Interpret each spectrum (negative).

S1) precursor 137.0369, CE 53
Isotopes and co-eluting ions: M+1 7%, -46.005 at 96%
64.0288 (10), 66.0352 (23, C4H4N- (loss of C2HNO2)), 67.0303 (9, C3H3N2- (loss of C3H2O2)), 82.9230 (10), 93.0354 (49), 93.0467 (100, C5H5N2- (loss of CO2)), 137.0371 (12, C6H5N2O2- precursor)
Assignment: Best ion formula, uncertain: C6H5N2O2-. RT 16.1 min.

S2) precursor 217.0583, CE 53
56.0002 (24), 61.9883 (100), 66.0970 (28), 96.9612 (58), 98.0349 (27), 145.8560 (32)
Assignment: Best ion formula, uncertain: C7H13N4S2-. Some main peaks are unassigned, so the spectrum may be mixed. RT 16.1 min.

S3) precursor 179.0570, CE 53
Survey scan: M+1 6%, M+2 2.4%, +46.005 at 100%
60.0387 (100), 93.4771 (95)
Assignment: Best ion formula, uncertain: C7H7N4O2-. This scan alone may not settle the call. Some main peaks are unassigned, so the spectrum may be mixed. RT 16.2 min.

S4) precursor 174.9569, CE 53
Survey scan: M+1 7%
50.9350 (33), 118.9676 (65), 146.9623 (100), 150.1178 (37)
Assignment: Reads as inorganic or metal-containing ion. RT 16.2 min.

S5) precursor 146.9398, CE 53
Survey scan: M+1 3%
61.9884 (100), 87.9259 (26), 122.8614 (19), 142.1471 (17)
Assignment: Reads as inorganic or metal-containing ion. This scan alone may not settle the call. RT 16.3 min.

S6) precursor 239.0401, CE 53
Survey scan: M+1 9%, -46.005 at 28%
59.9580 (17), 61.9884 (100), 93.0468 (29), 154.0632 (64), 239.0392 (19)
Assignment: Best ion formula, uncertain: C7H12N4NaS2-. This ion alone may not settle the call. Some main peaks are unassigned, so the spectrum may be mixed. RT 16.3 min.

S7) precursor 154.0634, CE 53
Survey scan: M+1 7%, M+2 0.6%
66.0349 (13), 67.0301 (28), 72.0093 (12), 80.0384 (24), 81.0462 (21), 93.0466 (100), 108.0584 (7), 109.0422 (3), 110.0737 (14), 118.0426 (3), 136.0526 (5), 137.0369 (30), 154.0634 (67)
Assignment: Precursor loses NH3 to 137.0369, CO2 to 110.0737. RT 16.3 min.

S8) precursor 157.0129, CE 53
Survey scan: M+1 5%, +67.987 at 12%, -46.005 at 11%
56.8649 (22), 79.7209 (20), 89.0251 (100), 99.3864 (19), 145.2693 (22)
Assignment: Best ion formula, uncertain: C5H2N4NaO-. This ion alone may not settle the call. Some main peaks are unassigned, so the spectrum may be mixed. RT 16.3 min.

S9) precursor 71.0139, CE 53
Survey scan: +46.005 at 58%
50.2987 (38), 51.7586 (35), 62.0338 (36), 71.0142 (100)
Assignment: The ion is C3H3O2-. May be an in-source fragment. RT 16.3 min.

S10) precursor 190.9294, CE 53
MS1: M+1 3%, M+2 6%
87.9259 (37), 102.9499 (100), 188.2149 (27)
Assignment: Reads as inorganic or metal-containing ion. This scan alone may not settle the call. RT 16.4 min.

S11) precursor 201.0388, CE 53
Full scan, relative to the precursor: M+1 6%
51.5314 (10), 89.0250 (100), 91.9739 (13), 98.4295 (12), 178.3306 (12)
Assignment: Ion C7H6N4NaO2-, likely [M+Na-2H]- of C7H8N4O2; structure open. This ion alone may not settle the call. RT 16.4 min.

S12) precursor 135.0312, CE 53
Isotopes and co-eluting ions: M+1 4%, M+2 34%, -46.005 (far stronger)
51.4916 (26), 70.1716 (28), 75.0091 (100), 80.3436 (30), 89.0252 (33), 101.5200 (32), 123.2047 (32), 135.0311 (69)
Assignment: Best ion formula, uncertain: C5H3N4O-. This scan alone may not settle the call. Some main peaks are unassigned, so the spectrum may be mixed. RT 16.4 min.

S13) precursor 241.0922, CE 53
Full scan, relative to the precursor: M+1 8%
74.0902 (4), 117.8693 (6), 131.0839 (100, C5H11N2O2-), 132.1369 (6), 173.1054 (31, C6H13N4O2- (loss of CHNaO2)), 219.9571 (6)
Assignment: Best ion formula, uncertain: C7H14N4NaO4-. This ion alone may not settle the call. RT 16.4 min.

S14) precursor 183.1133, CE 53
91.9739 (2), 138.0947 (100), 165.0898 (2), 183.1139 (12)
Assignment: Best ion formula, uncertain: C9H15N2O2-. This scan alone may not settle the call. Some main peaks are unassigned, so the spectrum may be mixed. RT 16.4 min.

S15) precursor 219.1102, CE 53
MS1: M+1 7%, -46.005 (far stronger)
51.8991 (6), 97.3038 (9), 131.0840 (100, C5H11N2O2- (loss of C2H4N2O2)), 138.4622 (9), 173.1054 (41, C6H13N4O2- (loss of CH2O2))
Assignment: Best ion formula, uncertain: C7H15N4O4-. RT 16.5 min.

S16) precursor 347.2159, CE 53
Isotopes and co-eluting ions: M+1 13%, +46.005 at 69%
77.8990 (15), 96.0514 (13), 106.0653 (13), 131.0835 (100, C5H11N2O2-), 171.9401 (16), 173.1055 (38, C6H13N4O2-)
Assignment: Best ion formula, uncertain: C12H27N8O4-. This ion alone may not settle the call. RT 16.5 min.

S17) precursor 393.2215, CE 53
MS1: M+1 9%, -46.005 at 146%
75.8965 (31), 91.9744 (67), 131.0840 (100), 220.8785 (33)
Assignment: Best ion formula, uncertain: C13H29N8O6-. This ion alone may not settle the call. RT 16.5 min.

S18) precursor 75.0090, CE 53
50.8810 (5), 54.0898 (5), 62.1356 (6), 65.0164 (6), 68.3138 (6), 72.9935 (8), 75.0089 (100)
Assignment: Ion C2H3O3-, likely [M-H]- of C2H4O3; structure open. RT 16.5 min.

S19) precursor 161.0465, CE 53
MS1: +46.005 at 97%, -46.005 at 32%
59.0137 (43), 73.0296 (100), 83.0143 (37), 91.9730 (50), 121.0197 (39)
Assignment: Best ion formula, uncertain: C7H5N4O-. This ion alone may not settle the call. RT 16.5 min.

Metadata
Organism or sample type: Rattus norvegicus
Instrument: Thermo Q Exactive Orbitrap
Health: control (group housed)
Material: serum
Treatment: vehicle (saline)
Time: 3 weeks treatment
This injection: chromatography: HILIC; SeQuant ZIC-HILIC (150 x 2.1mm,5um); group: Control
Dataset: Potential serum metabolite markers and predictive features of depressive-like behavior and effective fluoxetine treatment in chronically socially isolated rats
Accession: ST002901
